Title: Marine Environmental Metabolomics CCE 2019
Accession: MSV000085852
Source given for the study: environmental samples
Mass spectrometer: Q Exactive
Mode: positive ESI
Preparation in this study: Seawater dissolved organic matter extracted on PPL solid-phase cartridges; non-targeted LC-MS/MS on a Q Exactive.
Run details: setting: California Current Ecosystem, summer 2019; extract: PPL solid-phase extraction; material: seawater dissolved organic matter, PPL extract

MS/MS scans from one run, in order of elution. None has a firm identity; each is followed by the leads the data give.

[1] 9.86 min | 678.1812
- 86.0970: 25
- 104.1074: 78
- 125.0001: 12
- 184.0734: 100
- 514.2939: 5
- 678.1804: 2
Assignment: Fragments with one fitting formula: 104.1074 C5H14NO+, 86.0970 C5H12N+. Possible markers: 104.1074 (choline). No confident formula. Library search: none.

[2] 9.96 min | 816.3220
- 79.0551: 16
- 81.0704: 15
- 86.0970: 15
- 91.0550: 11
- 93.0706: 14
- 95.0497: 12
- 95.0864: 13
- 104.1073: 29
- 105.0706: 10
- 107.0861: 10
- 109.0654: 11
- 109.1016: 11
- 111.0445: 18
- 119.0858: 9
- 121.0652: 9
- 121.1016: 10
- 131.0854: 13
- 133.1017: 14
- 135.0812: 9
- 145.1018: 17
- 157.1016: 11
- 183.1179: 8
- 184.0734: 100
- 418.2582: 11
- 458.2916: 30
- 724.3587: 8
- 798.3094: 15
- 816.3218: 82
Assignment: Fragments with one fitting formula: 111.0445 C6H7O2+, 104.1073 C5H14NO+, 93.0706 C7H9+, 86.0970 C5H12N+, 81.0704 C6H9+. Possible markers: 104.1073 (choline). No confident formula. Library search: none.

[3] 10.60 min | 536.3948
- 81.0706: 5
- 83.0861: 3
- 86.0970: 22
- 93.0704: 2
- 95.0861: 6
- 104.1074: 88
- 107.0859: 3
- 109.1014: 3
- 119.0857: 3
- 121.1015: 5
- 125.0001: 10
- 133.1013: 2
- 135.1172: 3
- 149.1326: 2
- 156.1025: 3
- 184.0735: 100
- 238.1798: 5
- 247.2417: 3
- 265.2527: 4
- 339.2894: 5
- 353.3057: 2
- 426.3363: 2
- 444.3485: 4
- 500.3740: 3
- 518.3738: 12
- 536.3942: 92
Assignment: Fragments with one fitting formula: 104.1074 C5H14NO+, 95.0861 C7H11+, 86.0970 C5H12N+. Possible markers: 104.1074 (choline). No confident formula. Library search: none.

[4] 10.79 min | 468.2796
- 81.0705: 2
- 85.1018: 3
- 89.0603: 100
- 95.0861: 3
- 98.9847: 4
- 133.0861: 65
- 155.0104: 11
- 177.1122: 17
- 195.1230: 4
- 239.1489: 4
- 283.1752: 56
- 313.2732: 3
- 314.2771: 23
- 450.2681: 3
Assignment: Ion formula probably C22H44O8P+. The selected precursor is its M+1 isotope peak.

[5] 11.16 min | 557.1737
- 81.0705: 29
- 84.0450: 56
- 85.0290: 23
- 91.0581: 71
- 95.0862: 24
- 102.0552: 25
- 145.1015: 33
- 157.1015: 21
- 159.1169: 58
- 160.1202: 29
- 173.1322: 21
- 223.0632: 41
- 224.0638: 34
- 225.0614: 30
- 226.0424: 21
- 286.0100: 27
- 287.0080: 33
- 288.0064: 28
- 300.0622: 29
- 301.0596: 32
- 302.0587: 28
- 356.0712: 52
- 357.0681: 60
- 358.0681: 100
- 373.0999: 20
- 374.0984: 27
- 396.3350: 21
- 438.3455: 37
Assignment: Fragments with one fitting formula: 159.1169 C12H15+, 102.0552 C4H8NO2+, 95.0862 C7H11+, 84.0450 C4H6NO+, 81.0705 C6H9+. Possible markers: 84.0450 (glutamate or glutamine fragment). No confident formula. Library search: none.

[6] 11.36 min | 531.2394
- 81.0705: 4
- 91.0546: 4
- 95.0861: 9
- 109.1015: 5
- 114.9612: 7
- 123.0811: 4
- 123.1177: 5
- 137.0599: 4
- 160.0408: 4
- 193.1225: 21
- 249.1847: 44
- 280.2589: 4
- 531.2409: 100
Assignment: Ion formula probably C33H31N4O3+. Another ion of the same compound would help confirm this.

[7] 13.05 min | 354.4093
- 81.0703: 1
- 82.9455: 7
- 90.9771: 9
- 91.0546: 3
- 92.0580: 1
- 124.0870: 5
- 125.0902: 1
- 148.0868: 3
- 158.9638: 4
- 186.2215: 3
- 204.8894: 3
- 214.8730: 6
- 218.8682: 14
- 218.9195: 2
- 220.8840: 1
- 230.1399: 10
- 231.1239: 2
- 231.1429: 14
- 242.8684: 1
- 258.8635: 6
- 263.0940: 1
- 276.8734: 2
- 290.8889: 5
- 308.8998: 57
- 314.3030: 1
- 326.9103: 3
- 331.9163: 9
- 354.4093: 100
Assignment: Fragments with one fitting formula: 148.0868 C8H10N3+, 124.0870 C6H10N3+. No confident formula. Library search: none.
